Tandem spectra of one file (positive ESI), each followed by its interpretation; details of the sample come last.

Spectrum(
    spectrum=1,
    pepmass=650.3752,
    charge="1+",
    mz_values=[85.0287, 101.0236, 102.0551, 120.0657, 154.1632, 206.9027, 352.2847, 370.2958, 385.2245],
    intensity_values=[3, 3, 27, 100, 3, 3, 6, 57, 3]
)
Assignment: Fragments with one fitting formula: 120.0657 C4H10NO3+, 102.0551 C4H8NO2+. Formula candidates: C31H56NO13+ (score 0.39, explains 90%). It comes off at 250 s.

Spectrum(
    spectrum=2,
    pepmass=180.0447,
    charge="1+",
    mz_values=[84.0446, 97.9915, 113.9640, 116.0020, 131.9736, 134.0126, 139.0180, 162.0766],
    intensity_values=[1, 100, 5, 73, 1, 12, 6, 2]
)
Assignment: Probably not a sample metabolite as such: calcium adduct ion, CaC6H10N3O+. Confidence 0.79. It comes off at 267 s.

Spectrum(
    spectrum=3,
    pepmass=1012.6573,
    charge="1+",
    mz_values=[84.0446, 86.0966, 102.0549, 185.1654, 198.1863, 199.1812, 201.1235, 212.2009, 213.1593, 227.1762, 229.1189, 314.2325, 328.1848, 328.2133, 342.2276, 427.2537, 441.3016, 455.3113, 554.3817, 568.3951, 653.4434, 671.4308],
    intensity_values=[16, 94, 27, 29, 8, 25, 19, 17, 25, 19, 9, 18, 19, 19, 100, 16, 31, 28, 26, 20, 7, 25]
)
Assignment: Fragments with one fitting formula: 102.0549 C4H8NO2+, 86.0966 C5H12N+, 84.0446 C4H6NO+. It comes off at 318 s.

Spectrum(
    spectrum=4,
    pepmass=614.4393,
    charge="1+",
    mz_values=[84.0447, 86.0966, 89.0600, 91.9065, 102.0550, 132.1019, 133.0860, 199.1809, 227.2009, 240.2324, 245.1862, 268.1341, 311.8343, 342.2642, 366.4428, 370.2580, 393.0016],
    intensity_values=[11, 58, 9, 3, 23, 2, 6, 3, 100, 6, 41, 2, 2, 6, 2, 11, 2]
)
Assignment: C32H60N3O8+; most likely C32H59N3O8 as [M+H]+. No structure assigned. This scan alone may not settle the call. Confidence 0.85. It comes off at 319 s.
Peaks:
370.2580 = C20H36NO5+
342.2642 = C19H36NO4+
245.1862 = C12H25N2O3+
240.2324 = C15H30NO+
227.2009 = C14H27O2+
102.0550 = C4H8NO2+
86.0966 = C5H12N+
84.0447 = C4H6NO+

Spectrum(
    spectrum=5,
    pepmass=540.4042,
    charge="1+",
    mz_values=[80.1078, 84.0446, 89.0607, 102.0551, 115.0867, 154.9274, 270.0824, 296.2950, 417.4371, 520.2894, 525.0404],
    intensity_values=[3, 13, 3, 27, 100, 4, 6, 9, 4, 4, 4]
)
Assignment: Fragments with one fitting formula: 115.0867 C5H11N2O+, 102.0551 C4H8NO2+, 84.0446 C4H6NO+. It comes off at 325 s.

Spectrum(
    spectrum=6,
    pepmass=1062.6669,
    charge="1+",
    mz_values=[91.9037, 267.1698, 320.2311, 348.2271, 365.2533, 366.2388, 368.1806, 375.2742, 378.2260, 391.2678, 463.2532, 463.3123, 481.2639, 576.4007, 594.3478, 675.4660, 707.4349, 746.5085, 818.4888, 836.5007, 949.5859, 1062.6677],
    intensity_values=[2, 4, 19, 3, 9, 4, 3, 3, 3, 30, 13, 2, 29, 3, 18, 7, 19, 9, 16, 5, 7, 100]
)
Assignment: [M+Na]+ of C52H93N7O14; a weak lead is CC(C)CCCCCCCCC(O)CC(=O)NC(CCC(=O)O)C(=O)NC(CC(C)C)C(=O)NC(CC(C)C)C(=O)NC(C(=O)NC(CC(=O)O)C(=O)NC(CC(C)C)C(=O)NC(CC(C)C)C(=O)O)C(C)C or something close to it. Class: Carboxylic acids and derivatives. Confidence 0.51. It comes off at 327 s.
Peaks:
1062.6677 = C52H93N7NaO14+ precursor
267.1698 = C14H23N2O3+

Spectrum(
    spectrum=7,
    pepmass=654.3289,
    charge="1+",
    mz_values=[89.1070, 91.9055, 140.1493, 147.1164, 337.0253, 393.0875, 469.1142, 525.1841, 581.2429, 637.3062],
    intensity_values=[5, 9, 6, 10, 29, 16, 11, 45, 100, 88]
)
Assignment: [M+NH4]+ of C33H50O8P2; best candidate, uncertain: CC(C)(C)c1ccc(OP2(=O)OCC3(CO2)COP(=O)(Oc2ccc(C(C)(C)C)cc2C(C)(C)C)OC3)c(C(C)(C)C)c1. Class: Organic phosphoric acids and derivatives. Confidence 0.66. It comes off at 338 s.
Peaks:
637.3062 = C33H51O8P2+ (loss of NH3)
581.2429 = C29H43O8P2+ (loss of C4H11N)
393.0875 = C15H23O8P2+
147.1164 = C11H15+
Chance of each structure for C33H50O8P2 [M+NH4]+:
66% CC(C)(C)c1ccc(OP2(=O)OCC3(CO2)COP(=O)(Oc2ccc(C(C)(C)C)cc2C(C)(C)C)OC3)c(C(C)(C)C)c1
34% none of these

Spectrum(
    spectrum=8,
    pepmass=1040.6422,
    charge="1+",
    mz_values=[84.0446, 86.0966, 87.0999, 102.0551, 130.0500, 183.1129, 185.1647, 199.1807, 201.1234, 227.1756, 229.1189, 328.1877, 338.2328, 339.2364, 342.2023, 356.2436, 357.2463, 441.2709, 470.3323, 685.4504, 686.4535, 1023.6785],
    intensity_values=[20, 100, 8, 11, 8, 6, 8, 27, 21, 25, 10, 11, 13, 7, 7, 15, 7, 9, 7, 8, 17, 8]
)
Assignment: Fragments with one fitting formula: 130.0500 C5H8NO3+, 102.0551 C4H8NO2+, 86.0966 C5H12N+, 84.0446 C4H6NO+. It comes off at 339 s.

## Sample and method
Source: Bacillus subtilis
Acquired on: Q Exactive
Data set: Bacillus-Fungus interaction IV
